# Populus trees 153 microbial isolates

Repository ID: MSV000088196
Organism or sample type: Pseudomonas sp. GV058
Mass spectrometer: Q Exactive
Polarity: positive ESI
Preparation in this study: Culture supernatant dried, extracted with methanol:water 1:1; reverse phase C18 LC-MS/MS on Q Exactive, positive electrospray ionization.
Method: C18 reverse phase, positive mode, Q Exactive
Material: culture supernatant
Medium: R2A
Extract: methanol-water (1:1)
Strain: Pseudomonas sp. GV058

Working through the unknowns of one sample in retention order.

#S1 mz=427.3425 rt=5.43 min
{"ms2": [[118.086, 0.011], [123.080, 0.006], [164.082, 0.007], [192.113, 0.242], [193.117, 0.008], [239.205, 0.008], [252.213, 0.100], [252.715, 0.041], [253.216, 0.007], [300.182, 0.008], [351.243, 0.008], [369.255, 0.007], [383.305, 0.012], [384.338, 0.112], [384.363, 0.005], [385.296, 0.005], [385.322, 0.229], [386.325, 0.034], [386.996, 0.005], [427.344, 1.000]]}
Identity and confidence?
Mass differences fit HNCO to 384.338. Candidate ion formulas, none certain: C26H43N4O+ (55% of fragment height).

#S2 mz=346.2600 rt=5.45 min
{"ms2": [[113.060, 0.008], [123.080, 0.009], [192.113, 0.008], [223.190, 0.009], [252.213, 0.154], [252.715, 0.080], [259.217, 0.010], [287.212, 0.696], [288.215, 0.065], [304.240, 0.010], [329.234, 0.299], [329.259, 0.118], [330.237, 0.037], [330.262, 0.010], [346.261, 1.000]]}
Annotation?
Best ion formula, uncertain: C18H36NO5+. This ion alone may not settle the call.

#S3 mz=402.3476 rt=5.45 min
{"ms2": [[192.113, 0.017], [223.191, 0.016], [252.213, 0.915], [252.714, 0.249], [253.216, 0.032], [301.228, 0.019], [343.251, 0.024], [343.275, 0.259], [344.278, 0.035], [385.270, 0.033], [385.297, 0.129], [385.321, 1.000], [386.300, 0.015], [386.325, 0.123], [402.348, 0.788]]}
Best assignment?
Best ion formula, uncertain: C25H44N3O+.

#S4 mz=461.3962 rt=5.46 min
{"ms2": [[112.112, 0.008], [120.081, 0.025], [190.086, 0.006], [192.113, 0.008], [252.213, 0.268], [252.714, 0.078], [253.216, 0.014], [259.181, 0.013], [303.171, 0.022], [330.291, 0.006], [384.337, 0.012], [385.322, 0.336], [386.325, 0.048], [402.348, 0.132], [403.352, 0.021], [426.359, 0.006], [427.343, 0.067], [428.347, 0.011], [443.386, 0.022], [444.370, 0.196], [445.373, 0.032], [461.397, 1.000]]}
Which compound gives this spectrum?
Mass differences fit NH3 to 444.370. Fragments with one fitting formula: 120.081 C8H10N+.

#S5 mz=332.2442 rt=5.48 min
{"ms2": [[113.060, 0.011], [176.143, 0.007], [234.149, 0.038], [245.202, 0.042, "C16H25N2+ (loss of C2H5N3O)"], [252.213, 0.026], [265.221, 0.021], [271.187, 0.009], [273.196, 0.674, "C17H25N2O+ (loss of CH5N3)"], [274.200, 0.048], [290.223, 0.017], [308.901, 0.009], [312.186, 0.008], [315.218, 0.299, "C18H27N4O+ (loss of NH3)"], [315.243, 0.100], [316.222, 0.029], [316.247, 0.012], [332.245, 1.000, "precursor"]]}
Best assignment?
Best ion formula, uncertain: C18H30N5O+.

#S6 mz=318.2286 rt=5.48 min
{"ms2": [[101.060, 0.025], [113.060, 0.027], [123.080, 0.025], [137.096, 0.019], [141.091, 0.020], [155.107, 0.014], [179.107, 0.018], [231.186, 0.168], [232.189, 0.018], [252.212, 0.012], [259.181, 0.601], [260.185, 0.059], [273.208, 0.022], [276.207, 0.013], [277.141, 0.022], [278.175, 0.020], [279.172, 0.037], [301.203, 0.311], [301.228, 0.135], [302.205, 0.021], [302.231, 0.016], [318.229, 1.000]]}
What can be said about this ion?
Best ion formula, uncertain: C16H32NO5+. A better scan would help confirm this.

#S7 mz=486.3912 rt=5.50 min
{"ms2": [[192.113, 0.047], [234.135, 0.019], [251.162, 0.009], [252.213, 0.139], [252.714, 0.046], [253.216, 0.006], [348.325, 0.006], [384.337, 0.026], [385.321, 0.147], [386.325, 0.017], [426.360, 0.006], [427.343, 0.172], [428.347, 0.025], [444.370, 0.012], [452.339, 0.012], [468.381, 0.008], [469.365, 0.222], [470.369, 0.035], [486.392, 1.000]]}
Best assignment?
Mass differences fit NH3 to 469.365. Candidate ion formulas, none certain: C26H52N3O5+ (57% of fragment height). If right, neutral C26H51N3O5, [M+H]+. If C26H52N3O5+: peaks explained: 469.365 C26H49N2O5+, 444.370 C25H50NO5+, 427.343 C25H47O5+, 385.321 C25H41N2O+, 384.337 C25H42N3+, 192.113 C10H14N3O+.

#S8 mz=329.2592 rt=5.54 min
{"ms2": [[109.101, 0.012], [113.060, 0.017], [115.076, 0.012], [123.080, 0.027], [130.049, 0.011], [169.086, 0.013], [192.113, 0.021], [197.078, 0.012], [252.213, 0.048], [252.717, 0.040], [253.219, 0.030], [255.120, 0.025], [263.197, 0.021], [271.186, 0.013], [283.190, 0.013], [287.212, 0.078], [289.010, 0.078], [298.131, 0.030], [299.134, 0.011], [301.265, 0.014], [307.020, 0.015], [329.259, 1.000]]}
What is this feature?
Mass differences fit CO to 301.265, C3H6 to 287.212. Fragments with one fitting formula: 123.080 C8H11O+, 115.076 C6H11O2+, 113.060 C6H9O2+, 109.101 C8H13+.

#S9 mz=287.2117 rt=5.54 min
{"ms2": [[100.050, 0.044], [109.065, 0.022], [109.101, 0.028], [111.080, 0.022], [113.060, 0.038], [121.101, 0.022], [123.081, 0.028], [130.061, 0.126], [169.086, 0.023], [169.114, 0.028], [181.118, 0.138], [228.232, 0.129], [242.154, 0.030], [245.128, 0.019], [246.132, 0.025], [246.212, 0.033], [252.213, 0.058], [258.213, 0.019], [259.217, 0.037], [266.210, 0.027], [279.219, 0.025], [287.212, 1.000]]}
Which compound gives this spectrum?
Mass differences fit CO to 259.217, C2H7N to 242.154. Fragments with one fitting formula: 123.081 C8H11O+, 121.101 C9H13+, 111.080 C7H11O+, 109.101 C8H13+, 109.065 C7H9O+.

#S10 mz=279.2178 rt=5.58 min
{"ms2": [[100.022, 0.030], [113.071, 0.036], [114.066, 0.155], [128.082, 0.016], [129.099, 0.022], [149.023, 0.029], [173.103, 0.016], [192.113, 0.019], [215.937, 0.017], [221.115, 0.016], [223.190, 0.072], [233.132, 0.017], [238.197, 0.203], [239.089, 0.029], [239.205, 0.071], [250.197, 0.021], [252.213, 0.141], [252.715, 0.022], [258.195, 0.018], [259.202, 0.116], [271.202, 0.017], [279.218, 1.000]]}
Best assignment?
Fragments with one fitting formula: 128.082 C5H10N3O+, 114.066 C4H8N3O+, 113.071 C5H9N2O+.

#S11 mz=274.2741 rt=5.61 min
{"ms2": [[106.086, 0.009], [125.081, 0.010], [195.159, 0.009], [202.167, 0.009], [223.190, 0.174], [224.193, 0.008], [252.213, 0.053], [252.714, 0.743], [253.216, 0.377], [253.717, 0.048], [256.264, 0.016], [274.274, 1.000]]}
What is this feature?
Best ion formula, uncertain: C16H36NO2+. Some main peaks are unassigned, so the spectrum may be mixed.

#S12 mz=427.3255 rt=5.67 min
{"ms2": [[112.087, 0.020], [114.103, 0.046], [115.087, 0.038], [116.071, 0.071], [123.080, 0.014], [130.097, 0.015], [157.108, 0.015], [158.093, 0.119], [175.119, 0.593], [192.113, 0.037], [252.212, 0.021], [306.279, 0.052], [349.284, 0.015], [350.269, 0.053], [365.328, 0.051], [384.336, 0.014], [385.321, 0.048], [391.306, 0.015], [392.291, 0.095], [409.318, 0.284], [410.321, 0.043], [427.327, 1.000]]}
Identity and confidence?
Fragments with one fitting formula: 158.093 C6H12N3O2+, 116.071 C5H10NO2+, 115.087 C5H11N2O+, 114.103 C5H12N3+.

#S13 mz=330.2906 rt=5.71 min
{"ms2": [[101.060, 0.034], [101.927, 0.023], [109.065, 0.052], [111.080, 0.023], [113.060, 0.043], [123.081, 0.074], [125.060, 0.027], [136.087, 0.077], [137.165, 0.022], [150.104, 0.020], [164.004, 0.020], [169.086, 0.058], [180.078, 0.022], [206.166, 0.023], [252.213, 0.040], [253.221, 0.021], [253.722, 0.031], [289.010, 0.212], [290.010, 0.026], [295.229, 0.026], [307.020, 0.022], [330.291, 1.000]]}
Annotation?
Fragments with one fitting formula: 136.087 C7H10N3+, 125.060 C7H9O2+, 123.081 C8H11O+, 113.060 C6H9O2+, 111.080 C7H11O+, 109.065 C7H9O+, 101.060 C5H9O2+.

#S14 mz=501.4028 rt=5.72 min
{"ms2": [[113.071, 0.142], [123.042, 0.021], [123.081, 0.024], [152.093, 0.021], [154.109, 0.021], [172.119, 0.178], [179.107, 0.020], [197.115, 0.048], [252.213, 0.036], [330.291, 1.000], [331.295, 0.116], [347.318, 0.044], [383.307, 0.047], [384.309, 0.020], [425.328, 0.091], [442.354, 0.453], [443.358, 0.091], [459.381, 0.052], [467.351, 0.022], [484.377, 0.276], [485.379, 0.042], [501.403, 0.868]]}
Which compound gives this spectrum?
Mass differences fit NH3 to 484.377. Fragments with one fitting formula: 172.119 C6H14N5O+, 113.071 C5H9N2O+. Candidate ion formulas, none certain: C26H53N4O5+ (68% of fragment height); C29H54N2NaO3+ (69% of fragment height).

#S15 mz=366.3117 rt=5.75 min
{"ms2": [[111.081, 0.017], [113.060, 0.016], [123.042, 0.020], [123.081, 0.027, "C8H11O+"], [179.068, 0.015], [237.110, 0.026], [251.205, 0.027], [252.213, 0.019], [290.285, 0.020], [294.225, 0.016], [306.279, 0.151, "C20H36NO+ (loss of CH4N2O)"], [307.264, 0.015], [307.283, 0.024], [308.295, 0.581, "C20H38NO+ (loss of CH2N2O)"], [323.750, 0.039], [324.252, 0.016], [345.745, 0.054], [347.288, 0.027], [348.302, 0.045, "C21H38N3O+ (loss of H2O)"], [349.333, 0.027], [350.317, 0.134], [366.312, 1.000, "precursor"]]}
Identity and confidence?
Best ion formula, uncertain: C21H40N3O2+.

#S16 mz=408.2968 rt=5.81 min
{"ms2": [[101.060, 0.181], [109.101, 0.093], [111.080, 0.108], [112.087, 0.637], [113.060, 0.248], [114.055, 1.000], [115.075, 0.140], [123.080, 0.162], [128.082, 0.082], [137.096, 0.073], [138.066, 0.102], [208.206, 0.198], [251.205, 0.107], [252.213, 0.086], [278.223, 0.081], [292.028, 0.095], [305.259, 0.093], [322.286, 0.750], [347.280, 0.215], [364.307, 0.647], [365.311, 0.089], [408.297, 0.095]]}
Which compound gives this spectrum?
Mass differences fit CO2 to 364.307. Candidate ion formulas, none certain: C21H38N5O3+ (87% of fragment height). If right, neutral C21H37N5O3, [M+H]+. If C21H38N5O3+: fragments: 364.307 C20H38N5O+, 347.280 C20H35N4O+, 322.286 C19H36N3O+, 305.259 C19H33N2O+, 278.223 C16H28N3O+, 208.206 C14H26N+, 138.066 C6H8N3O+, 137.096 C9H13O+, 128.082 C5H10N3O+, 123.080 C8H11O+, 115.075 C6H11O2+, 114.055 C5H8NO2+, 113.060 C6H9O2+, 112.087 C5H10N3+, 111.080 C7H11O+, 109.101 C8H13+, 101.060 C5H9O2+.

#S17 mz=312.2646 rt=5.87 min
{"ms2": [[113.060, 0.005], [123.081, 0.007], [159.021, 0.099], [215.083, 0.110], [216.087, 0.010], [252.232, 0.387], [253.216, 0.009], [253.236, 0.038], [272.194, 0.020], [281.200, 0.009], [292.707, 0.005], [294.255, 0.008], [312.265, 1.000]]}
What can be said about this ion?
Candidate ion formulas, none certain: C17H34N3O2+ (44% of fragment height). If right, neutral C17H33N3O2, [M+H]+.

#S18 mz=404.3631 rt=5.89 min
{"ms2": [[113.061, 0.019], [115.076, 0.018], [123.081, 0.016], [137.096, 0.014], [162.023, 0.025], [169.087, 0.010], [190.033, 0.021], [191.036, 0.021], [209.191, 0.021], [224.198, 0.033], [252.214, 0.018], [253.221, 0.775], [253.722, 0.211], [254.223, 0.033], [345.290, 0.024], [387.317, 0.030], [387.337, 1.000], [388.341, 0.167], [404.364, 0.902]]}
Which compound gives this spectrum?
Best ion formula, uncertain: C25H46N3O+.

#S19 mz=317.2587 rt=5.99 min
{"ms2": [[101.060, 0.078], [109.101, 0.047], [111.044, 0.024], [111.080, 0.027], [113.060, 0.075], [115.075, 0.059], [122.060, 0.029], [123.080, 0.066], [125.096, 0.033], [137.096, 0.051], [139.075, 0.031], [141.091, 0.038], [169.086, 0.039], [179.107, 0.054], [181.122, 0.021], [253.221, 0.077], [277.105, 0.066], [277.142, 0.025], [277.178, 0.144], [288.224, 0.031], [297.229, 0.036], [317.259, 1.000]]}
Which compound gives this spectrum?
Fragments with one fitting formula: 137.096 C9H13O+, 125.096 C8H13O+, 123.080 C8H11O+, 122.060 C7H8NO+, 115.075 C6H11O2+, 113.060 C6H9O2+, 111.080 C7H11O+, 111.044 C6H7O2+, 109.101 C8H13+, 101.060 C5H9O2+.

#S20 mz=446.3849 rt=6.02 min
{"ms2": [[123.080, 0.005], [192.113, 0.016], [253.221, 0.162], [253.722, 0.037], [254.224, 0.005], [266.228, 0.005], [386.353, 0.007], [387.337, 0.497, "C25H43N2O+ (loss of CH5N3)"], [388.341, 0.082], [404.363, 0.019], [429.359, 0.243, "C26H45N4O+ (loss of NH3)"], [430.362, 0.046], [446.386, 1.000, "precursor"]]}
Annotation?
Best ion formula, uncertain: C26H48N5O+.

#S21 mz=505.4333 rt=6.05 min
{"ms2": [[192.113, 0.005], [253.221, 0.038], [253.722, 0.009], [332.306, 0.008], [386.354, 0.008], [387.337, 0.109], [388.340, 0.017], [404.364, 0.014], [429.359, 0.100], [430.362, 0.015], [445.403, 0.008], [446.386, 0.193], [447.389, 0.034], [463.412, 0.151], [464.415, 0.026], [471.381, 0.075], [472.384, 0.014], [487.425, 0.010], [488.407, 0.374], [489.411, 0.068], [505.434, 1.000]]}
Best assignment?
Mass differences fit NH3 to 488.407. Candidate ion formulas, none certain: C26H57N4O5+ (62% of fragment height).

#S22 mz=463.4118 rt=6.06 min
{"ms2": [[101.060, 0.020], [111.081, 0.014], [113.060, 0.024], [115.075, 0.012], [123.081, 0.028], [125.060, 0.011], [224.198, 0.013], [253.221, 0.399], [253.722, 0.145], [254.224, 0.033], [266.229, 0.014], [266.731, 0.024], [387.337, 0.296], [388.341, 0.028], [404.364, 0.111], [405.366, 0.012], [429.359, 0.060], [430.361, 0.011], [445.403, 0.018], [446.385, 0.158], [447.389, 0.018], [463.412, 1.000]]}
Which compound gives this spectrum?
Mass differences fit NH3 to 446.385. Fragments with one fitting formula: 123.081 C8H11O+, 113.060 C6H9O2+, 101.060 C5H9O2+.
